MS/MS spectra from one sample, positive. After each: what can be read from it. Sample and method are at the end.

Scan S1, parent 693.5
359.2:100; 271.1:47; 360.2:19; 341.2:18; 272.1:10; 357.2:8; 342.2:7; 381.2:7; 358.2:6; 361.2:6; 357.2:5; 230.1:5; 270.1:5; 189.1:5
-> Tentative composition C36H67O12+. What was isolated is the M+2 isotope of that ion. Retention time: 6.1 min.

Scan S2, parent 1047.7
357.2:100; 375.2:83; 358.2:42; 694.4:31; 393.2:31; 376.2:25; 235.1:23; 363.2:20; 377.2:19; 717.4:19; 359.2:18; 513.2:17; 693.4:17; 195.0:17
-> Tentatively the lipid LPC 18:0 (C26H54NO7P, [2M+H]+). This ion alone may not settle the call. Retention time: 6.3 min.

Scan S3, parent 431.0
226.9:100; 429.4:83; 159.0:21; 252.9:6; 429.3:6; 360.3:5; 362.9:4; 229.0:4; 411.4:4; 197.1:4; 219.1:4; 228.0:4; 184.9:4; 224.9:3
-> Likely inorganic or metal-containing ion. A better scan would help confirm this. Retention time: 10.6 min.

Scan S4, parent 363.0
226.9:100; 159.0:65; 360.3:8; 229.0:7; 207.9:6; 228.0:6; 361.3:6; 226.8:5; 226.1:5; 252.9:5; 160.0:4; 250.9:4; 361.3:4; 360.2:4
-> Likely inorganic or metal-containing ion. Retention time: 10.9 min.

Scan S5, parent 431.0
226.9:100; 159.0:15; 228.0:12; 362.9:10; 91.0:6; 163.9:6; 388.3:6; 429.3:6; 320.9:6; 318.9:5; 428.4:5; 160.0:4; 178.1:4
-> Likely inorganic or metal-containing ion. A better scan would help confirm this. Retention time: 11.3 min.

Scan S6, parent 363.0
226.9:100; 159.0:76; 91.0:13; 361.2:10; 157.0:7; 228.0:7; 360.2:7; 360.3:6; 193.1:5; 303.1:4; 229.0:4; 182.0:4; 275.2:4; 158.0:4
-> Likely inorganic or metal-containing ion. Retention time: 11.5 min.

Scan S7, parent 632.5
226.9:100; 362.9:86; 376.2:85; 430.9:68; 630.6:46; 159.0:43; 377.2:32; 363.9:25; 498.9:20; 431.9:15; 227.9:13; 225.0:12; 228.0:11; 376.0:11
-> Likely inorganic or metal-containing ion. Retention time: 11.7 min.

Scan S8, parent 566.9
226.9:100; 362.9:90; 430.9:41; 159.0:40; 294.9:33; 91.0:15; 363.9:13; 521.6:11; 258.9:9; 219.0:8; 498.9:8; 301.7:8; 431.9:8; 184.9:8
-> Likely inorganic or metal-containing ion. Retention time: 11.7 min.

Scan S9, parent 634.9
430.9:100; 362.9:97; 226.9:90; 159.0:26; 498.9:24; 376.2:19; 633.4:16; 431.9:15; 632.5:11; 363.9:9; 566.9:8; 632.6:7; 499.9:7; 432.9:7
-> Likely inorganic or metal-containing ion. Retention time: 11.8 min.

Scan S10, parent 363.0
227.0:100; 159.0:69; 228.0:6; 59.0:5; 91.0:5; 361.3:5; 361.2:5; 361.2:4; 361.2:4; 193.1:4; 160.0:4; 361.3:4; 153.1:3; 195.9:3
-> Likely inorganic or metal-containing ion. Retention time: 12.0 min.

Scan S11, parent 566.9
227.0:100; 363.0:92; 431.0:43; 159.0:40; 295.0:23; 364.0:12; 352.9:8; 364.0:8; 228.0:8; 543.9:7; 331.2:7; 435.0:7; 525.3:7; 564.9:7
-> Likely inorganic or metal-containing ion. A better scan would help confirm this. Retention time: 12.2 min.

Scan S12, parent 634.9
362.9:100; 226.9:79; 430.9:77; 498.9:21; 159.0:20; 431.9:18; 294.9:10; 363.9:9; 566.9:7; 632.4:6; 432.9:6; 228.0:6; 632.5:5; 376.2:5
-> Likely inorganic or metal-containing ion. Retention time: 12.3 min.

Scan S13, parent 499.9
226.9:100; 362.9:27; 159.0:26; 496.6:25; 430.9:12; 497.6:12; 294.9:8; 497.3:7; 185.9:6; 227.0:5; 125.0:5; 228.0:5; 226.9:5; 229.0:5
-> Likely inorganic or metal-containing ion. Retention time: 12.4 min.

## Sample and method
Sample origin: Cyanobacteria
Instrument: maXis
Preparation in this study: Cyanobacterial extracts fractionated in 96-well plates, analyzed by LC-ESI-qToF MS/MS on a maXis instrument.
Run details: method: LC-ESI-qToF MS/MS, maXis
Project: Cyanobacteria
